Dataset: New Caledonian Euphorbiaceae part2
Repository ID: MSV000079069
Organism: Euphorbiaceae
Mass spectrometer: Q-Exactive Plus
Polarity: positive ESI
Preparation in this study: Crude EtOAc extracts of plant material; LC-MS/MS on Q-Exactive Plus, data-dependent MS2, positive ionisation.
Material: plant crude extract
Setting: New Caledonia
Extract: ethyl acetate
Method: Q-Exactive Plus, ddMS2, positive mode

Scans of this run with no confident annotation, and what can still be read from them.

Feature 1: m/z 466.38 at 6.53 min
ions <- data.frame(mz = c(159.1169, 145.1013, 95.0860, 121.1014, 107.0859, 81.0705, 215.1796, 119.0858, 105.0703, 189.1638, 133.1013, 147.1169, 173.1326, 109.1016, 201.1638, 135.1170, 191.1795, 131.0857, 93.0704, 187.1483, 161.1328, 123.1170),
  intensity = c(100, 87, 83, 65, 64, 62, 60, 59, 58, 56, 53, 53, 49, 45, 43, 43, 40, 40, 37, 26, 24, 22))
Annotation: Fragments with one fitting formula: 131.0857 C10H11+, 119.0858 C9H11+, 109.1016 C8H13+, 107.0859 C8H11+, 105.0703 C8H9+, 95.0860 C7H11+, 93.0704 C7H9+, 81.0705 C6H9+. No confident formula. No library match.

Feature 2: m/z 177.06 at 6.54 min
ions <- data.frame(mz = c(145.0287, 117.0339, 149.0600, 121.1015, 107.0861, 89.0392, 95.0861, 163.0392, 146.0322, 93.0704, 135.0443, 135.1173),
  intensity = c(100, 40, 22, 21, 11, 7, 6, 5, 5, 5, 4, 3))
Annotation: Fragments with one fitting formula: 95.0861 C7H11+. No confident formula. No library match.

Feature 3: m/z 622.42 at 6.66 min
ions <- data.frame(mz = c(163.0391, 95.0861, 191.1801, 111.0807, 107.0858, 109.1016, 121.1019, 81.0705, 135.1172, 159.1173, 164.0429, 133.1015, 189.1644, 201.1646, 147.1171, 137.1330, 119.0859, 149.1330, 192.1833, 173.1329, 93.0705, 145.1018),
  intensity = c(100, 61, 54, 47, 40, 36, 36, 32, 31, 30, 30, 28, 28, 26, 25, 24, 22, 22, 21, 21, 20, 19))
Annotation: Fragments with one fitting formula: 137.1330 C10H17+, 119.0859 C9H11+, 111.0807 C7H11O+, 109.1016 C8H13+, 107.0858 C8H11+, 95.0861 C7H11+, 93.0705 C7H9+, 81.0705 C6H9+. No confident formula. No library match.

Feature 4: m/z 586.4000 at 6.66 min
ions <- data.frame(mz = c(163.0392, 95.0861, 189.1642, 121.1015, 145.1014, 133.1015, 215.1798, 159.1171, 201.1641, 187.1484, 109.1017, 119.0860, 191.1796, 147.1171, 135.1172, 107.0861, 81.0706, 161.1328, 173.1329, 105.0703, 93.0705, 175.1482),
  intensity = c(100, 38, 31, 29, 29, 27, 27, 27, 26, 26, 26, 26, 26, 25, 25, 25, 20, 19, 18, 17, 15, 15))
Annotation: Fragments with one fitting formula: 119.0860 C9H11+, 109.1017 C8H13+, 107.0861 C8H11+, 105.0703 C8H9+, 95.0861 C7H11+, 93.0705 C7H9+, 81.0706 C6H9+. No confident formula. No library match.

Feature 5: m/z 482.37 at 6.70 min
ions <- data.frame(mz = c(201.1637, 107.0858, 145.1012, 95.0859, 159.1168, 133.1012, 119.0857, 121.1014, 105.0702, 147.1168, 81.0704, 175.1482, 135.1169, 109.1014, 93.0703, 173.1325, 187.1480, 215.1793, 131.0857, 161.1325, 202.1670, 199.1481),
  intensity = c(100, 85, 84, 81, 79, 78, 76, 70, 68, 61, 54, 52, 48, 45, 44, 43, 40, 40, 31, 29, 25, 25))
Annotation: Fragments with one fitting formula: 131.0857 C10H11+, 119.0857 C9H11+, 109.1014 C8H13+, 107.0858 C8H11+, 105.0702 C8H9+, 95.0859 C7H11+, 93.0703 C7H9+, 81.0704 C6H9+. No confident formula. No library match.

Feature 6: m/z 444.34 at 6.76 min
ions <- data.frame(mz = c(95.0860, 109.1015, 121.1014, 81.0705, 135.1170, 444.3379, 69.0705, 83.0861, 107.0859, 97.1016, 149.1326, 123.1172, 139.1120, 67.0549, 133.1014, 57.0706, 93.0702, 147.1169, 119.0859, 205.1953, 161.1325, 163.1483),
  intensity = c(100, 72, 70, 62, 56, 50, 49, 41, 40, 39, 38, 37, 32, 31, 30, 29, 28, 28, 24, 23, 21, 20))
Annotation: Fragments with one fitting formula: 163.1483 C12H19+, 139.1120 C9H15O+, 119.0859 C9H11+, 109.1015 C8H13+, 107.0859 C8H11+, 97.1016 C7H13+, 95.0860 C7H11+, 93.0702 C7H9+, 83.0861 C6H11+, 81.0705 C6H9+, 69.0705 C5H9+, 67.0549 C5H7+, 57.0706 C4H9+. No confident formula. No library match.

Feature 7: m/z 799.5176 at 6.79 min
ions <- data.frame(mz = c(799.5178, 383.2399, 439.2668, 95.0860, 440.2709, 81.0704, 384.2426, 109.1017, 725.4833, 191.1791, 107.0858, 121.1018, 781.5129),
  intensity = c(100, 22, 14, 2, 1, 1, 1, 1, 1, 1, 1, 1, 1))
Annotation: Fragments with one fitting formula: 95.0860 C7H11+, 81.0704 C6H9+. No confident formula. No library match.

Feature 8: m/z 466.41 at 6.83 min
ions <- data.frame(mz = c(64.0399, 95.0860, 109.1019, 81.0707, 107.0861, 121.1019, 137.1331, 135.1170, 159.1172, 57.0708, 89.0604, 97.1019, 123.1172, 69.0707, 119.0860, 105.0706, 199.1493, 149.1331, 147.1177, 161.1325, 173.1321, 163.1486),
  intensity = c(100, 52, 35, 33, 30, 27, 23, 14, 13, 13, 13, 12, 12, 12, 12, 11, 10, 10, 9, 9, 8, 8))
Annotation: Fragments with one fitting formula: 163.1486 C12H19+, 137.1331 C10H17+, 119.0860 C9H11+, 109.1019 C8H13+, 107.0861 C8H11+, 105.0706 C8H9+, 97.1019 C7H13+, 95.0860 C7H11+, 89.0604 C4H9O2+, 81.0707 C6H9+. No confident formula. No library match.

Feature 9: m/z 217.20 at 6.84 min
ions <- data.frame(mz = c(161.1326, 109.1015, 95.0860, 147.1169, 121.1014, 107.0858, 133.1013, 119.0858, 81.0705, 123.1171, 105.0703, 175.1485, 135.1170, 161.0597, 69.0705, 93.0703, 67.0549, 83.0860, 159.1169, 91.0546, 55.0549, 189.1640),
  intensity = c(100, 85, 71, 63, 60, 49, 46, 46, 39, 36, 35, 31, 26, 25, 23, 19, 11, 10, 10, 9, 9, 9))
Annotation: The ion at 109.1015 would be the monomer if this is a proton-bound dimer. No confident formula. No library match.

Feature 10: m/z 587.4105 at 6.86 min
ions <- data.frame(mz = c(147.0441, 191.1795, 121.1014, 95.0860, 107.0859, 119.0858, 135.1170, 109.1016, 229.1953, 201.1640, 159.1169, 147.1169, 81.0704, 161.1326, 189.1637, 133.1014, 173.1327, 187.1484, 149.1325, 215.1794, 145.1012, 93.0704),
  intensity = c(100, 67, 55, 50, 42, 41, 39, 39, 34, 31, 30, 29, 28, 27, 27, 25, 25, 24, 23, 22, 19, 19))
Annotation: Fragments with one fitting formula: 119.0858 C9H11+, 109.1016 C8H13+, 107.0859 C8H11+, 95.0860 C7H11+, 93.0704 C7H9+, 81.0704 C6H9+. No confident formula. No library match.

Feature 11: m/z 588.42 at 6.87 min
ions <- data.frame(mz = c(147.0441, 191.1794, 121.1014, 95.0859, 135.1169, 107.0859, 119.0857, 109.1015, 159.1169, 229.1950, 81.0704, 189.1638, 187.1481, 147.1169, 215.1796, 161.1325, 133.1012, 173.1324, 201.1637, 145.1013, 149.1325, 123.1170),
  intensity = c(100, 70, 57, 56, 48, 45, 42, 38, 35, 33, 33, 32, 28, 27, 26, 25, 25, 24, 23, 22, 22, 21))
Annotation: Fragments with one fitting formula: 119.0857 C9H11+, 109.1015 C8H13+, 107.0859 C8H11+, 95.0859 C7H11+, 81.0704 C6H9+. No confident formula. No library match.

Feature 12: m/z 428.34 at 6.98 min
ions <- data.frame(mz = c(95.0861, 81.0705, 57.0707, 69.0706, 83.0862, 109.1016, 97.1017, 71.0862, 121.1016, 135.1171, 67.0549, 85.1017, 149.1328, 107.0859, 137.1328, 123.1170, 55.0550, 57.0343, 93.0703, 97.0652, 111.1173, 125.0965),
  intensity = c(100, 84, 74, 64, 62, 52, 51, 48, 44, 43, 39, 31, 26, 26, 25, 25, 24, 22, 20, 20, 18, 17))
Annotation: Fragments with one fitting formula: 137.1328 C10H17+, 125.0965 C8H13O+, 111.1173 C8H15+, 109.1016 C8H13+, 107.0859 C8H11+, 97.1017 C7H13+, 97.0652 C6H9O+, 95.0861 C7H11+, 93.0703 C7H9+, 85.1017 C6H13+, 83.0862 C6H11+, 81.0705 C6H9+, 71.0862 C5H11+, 69.0706 C5H9+, 67.0549 C5H7+, 57.0707 C4H9+, 57.0343 C3H5O+, 55.0550 C4H7+. No confident formula. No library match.

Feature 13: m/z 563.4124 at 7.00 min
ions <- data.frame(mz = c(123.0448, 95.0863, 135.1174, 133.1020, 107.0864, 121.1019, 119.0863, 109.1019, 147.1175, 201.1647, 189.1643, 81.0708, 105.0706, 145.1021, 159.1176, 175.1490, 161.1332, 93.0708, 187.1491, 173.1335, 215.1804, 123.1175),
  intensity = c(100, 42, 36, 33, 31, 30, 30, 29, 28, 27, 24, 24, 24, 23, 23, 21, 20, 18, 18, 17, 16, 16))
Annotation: Fragments with one fitting formula: 123.0448 C7H7O2+, 119.0863 C9H11+, 109.1019 C8H13+, 107.0864 C8H11+, 105.0706 C8H9+, 95.0863 C7H11+. No confident formula. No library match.

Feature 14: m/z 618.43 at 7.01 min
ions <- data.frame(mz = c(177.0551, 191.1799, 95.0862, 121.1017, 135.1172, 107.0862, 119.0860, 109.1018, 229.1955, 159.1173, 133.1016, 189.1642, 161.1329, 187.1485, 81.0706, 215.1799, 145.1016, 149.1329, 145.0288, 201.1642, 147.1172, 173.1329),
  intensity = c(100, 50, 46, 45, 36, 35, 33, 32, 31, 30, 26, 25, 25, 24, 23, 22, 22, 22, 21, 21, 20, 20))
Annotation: Fragments with one fitting formula: 119.0860 C9H11+, 109.1018 C8H13+, 107.0862 C8H11+, 95.0862 C7H11+, 81.0706 C6H9+. No confident formula. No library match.

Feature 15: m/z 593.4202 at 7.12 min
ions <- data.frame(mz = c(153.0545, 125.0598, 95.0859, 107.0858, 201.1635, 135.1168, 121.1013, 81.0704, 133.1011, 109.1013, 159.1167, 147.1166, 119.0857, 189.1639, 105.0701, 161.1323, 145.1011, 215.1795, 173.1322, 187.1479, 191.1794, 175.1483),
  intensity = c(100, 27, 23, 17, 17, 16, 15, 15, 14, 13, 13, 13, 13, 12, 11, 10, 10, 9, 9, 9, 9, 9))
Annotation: Fragments with one fitting formula: 125.0598 C7H9O2+, 119.0857 C9H11+, 109.1013 C8H13+, 107.0858 C8H11+, 105.0701 C8H9+, 95.0859 C7H11+, 81.0704 C6H9+. No confident formula. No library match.

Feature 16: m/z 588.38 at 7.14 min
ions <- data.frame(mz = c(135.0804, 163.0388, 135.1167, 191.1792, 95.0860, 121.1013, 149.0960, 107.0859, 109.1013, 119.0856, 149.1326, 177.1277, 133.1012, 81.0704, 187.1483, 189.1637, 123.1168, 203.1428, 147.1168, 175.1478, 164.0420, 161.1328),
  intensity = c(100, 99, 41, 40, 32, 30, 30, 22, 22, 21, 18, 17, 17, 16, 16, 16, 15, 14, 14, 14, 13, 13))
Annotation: Fragments with one fitting formula: 135.0804 C9H11O+, 119.0856 C9H11+, 109.1013 C8H13+, 107.0859 C8H11+, 95.0860 C7H11+, 81.0704 C6H9+. No confident formula. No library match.

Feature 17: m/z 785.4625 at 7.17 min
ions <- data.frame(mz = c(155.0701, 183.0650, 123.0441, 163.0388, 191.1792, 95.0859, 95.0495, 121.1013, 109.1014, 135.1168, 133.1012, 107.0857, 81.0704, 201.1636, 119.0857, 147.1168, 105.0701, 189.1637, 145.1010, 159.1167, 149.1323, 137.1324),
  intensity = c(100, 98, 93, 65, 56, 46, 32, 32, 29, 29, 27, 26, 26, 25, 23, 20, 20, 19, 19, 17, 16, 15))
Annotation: Fragments with one fitting formula: 137.1324 C10H17+, 123.0441 C7H7O2+, 119.0857 C9H11+, 109.1014 C8H13+, 107.0857 C8H11+, 105.0701 C8H9+, 95.0859 C7H11+, 95.0495 C6H7O+, 81.0704 C6H9+. No confident formula. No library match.

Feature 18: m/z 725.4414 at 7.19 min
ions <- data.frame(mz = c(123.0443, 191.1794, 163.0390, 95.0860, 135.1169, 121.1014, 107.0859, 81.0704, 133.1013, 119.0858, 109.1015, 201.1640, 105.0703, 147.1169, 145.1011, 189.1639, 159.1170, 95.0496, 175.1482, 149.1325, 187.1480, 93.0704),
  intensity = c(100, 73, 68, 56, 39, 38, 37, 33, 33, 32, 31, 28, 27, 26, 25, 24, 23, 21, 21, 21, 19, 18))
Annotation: Fragments with one fitting formula: 123.0443 C7H7O2+, 119.0858 C9H11+, 109.1015 C8H13+, 107.0859 C8H11+, 105.0703 C8H9+, 95.0860 C7H11+, 95.0496 C6H7O+, 93.0704 C7H9+, 81.0704 C6H9+. No confident formula. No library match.

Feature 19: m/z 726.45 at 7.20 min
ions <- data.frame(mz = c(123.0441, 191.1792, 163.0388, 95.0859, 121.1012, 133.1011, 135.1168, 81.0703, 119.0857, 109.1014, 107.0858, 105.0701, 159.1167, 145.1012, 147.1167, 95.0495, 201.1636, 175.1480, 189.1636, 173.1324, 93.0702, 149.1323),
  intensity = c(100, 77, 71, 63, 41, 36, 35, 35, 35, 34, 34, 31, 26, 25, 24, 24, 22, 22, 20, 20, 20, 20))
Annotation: Fragments with one fitting formula: 123.0441 C7H7O2+, 119.0857 C9H11+, 109.1014 C8H13+, 107.0858 C8H11+, 105.0701 C8H9+, 95.0859 C7H11+, 95.0495 C6H7O+, 93.0702 C7H9+, 81.0703 C6H9+. No confident formula. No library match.

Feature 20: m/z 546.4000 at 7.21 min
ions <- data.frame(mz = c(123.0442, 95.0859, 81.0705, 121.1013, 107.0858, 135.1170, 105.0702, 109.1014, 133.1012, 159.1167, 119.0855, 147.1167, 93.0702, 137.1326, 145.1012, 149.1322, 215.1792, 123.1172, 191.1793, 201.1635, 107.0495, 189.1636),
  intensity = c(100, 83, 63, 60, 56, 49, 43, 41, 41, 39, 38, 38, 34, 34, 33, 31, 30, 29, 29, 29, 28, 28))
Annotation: Fragments with one fitting formula: 137.1326 C10H17+, 123.0442 C7H7O2+, 119.0855 C9H11+, 109.1014 C8H13+, 107.0858 C8H11+, 107.0495 C7H7O+, 105.0702 C8H9+, 95.0859 C7H11+, 93.0702 C7H9+, 81.0705 C6H9+. No confident formula. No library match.

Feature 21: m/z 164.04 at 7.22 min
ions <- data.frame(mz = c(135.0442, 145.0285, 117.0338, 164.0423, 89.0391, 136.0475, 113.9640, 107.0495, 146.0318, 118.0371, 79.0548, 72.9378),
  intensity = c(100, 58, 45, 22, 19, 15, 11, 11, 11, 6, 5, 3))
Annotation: Fragments with one fitting formula: 89.0391 C7H5+. No confident formula. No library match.

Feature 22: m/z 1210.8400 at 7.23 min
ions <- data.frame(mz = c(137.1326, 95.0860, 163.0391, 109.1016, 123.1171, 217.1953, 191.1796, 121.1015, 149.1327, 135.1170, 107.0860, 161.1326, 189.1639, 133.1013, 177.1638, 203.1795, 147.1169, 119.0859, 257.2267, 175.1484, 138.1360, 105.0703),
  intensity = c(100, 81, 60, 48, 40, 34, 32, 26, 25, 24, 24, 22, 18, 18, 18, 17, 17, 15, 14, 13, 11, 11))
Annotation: Fragments with one fitting formula: 137.1326 C10H17+, 119.0859 C9H11+, 109.1016 C8H13+, 107.0860 C8H11+, 105.0703 C8H9+, 95.0860 C7H11+. No confident formula. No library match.
